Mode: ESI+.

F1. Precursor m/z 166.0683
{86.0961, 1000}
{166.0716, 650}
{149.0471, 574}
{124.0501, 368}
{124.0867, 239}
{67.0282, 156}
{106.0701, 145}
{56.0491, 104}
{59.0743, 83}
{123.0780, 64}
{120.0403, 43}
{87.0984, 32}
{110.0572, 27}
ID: By mass alone: 67.0282 C3H3N2+, 56.0491 C3H6N+. No formula scored well. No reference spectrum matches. tR 6.0 min.

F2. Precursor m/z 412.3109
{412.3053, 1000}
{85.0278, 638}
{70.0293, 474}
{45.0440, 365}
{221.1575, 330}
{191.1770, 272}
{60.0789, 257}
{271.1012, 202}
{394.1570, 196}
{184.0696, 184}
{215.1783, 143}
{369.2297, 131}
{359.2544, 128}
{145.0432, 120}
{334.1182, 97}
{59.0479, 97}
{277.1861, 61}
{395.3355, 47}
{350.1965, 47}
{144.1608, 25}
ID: By mass alone: 85.0278 C4H5O2+, 70.0293 C3H4NO+, 59.0479 C3H7O+. Possible markers: 85.0278 (the acylcarnitine marker). No formula scored well. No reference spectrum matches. tR 6.6 min.

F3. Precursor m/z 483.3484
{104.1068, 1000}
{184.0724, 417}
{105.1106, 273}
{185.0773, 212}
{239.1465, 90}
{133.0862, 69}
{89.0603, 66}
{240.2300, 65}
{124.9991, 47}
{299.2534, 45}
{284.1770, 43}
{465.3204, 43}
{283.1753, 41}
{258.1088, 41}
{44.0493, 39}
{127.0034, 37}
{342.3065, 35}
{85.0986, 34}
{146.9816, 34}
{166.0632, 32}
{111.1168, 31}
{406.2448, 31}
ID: By mass alone: 104.1068 C5H14NO+, 89.0603 C4H9O2+. Possible markers: 104.1068 (choline). No formula scored well. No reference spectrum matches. tR 6.2 min.

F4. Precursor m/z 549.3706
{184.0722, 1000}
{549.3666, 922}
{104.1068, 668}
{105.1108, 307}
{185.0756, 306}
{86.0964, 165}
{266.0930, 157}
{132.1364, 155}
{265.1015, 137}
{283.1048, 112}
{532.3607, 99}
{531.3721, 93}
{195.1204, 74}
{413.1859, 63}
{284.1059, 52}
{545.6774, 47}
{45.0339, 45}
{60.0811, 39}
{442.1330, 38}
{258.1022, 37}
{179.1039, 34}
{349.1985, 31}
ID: By mass alone: 104.1068 C5H14NO+, 86.0964 C5H12N+. Possible markers: 104.1068 (choline). No formula scored well. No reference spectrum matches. tR 4.8 min.

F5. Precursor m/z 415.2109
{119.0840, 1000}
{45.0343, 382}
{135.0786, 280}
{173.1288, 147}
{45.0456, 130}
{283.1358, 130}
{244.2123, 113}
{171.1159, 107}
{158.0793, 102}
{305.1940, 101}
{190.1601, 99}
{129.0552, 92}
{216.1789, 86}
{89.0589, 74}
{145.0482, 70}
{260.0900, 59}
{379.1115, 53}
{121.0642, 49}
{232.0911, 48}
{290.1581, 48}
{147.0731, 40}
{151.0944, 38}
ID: By mass alone: 129.0552 C6H9O3+, 89.0589 C4H9O2+, 45.0343 C2H5O+. No formula scored well. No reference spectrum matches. tR 6.4 min.

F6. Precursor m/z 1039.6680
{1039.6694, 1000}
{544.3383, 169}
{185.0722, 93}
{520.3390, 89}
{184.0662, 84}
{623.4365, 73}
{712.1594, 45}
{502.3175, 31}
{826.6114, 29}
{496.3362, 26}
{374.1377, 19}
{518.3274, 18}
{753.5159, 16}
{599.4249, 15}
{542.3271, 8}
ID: Tentative composition C52H101N2O14P2+. Another ion of the same compound would help confirm this. tR 4.9 min.

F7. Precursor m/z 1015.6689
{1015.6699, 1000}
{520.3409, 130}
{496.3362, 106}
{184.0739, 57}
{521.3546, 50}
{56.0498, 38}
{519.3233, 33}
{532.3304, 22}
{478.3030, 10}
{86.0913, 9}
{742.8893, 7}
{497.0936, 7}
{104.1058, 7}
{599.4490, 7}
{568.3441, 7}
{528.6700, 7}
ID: By mass alone: 104.1058 C5H14NO+, 56.0498 C3H6N+. No formula scored well. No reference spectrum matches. tR 5.4 min.

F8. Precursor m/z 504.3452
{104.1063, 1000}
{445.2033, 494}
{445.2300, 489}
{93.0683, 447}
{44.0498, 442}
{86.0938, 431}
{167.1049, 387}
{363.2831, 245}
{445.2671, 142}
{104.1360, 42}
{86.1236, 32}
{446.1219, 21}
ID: By mass alone: 104.1063 C5H14NO+, 44.0498 C2H6N+. Possible markers: 104.1063 (choline). No formula scored well. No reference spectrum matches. tR 4.8 min.

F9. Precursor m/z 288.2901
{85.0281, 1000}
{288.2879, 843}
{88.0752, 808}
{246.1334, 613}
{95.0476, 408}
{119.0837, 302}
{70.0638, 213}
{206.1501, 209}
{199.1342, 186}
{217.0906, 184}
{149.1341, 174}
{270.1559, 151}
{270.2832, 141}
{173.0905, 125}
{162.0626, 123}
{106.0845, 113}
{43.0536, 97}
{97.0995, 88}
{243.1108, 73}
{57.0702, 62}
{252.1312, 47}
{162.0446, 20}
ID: Composition C17H38NO2+; not identified further. tR 6.4 min.

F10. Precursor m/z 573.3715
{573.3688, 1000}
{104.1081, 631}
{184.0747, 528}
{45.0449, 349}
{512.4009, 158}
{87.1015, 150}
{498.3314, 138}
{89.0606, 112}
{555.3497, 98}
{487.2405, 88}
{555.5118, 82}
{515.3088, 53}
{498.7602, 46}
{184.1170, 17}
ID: By mass alone: 104.1081 C5H14NO+, 89.0606 C4H9O2+. Possible markers: 104.1081 (choline), 89.0606 (polyethylene glycol unit). No formula scored well. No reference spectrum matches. tR 6.6 min.

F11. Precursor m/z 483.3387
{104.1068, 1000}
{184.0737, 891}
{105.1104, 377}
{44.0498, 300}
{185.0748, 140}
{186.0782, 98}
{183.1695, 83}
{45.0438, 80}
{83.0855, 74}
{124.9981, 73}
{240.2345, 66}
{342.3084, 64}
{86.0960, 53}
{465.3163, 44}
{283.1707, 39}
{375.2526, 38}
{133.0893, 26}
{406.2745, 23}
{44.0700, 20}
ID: By mass alone: 104.1068 C5H14NO+, 86.0960 C5H12N+, 83.0855 C6H11+, 44.0498 C2H6N+. Possible markers: 104.1068 (choline). No formula scored well. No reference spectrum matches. tR 5.8 min.

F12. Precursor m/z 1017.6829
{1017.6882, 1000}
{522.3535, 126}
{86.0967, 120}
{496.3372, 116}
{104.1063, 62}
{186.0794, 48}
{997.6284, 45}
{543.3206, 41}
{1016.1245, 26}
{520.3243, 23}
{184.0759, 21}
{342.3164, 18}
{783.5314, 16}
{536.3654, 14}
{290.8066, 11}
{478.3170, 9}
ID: By mass alone: 104.1063 C5H14NO+, 86.0967 C5H12N+. Possible markers: 104.1063 (choline). No formula scored well. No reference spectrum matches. tR 4.9 min.

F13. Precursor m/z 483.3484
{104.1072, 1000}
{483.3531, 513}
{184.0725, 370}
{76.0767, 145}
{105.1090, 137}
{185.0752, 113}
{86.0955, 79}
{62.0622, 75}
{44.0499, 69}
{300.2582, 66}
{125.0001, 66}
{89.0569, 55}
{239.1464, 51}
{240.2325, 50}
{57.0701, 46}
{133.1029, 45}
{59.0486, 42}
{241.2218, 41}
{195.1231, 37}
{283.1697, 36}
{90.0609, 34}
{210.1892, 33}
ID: By mass alone: 104.1072 C5H14NO+, 86.0955 C5H12N+, 76.0767 C3H10NO+, 44.0499 C2H6N+. Possible markers: 104.1072 (choline). No formula scored well. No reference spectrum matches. tR 5.8 min.

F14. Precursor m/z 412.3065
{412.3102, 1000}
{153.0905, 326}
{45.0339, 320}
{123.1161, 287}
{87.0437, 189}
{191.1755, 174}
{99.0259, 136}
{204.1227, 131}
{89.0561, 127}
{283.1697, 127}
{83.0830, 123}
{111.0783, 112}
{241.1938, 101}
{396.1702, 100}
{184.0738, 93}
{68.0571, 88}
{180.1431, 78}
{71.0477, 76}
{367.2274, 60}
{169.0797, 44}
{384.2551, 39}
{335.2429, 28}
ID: By mass alone: 87.0437 C4H7O2+, 45.0339 C2H5O+. No formula scored well. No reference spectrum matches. tR 6.7 min.

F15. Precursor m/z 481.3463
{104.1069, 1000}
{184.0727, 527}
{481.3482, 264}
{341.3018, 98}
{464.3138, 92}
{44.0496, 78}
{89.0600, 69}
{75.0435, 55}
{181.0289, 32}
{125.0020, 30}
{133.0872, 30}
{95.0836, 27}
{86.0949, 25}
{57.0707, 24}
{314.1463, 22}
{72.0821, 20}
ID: By mass alone: 104.1069 C5H14NO+, 89.0600 C4H9O2+, 75.0435 C3H7O2+, 44.0496 C2H6N+. Possible markers: 104.1069 (choline). No formula scored well. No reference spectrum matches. tR 6.7 min.

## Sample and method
Sample origin: Homo sapiens
Instrument: 6545 Q-TOF LC/MS
Dose: 10 uL injection
Project: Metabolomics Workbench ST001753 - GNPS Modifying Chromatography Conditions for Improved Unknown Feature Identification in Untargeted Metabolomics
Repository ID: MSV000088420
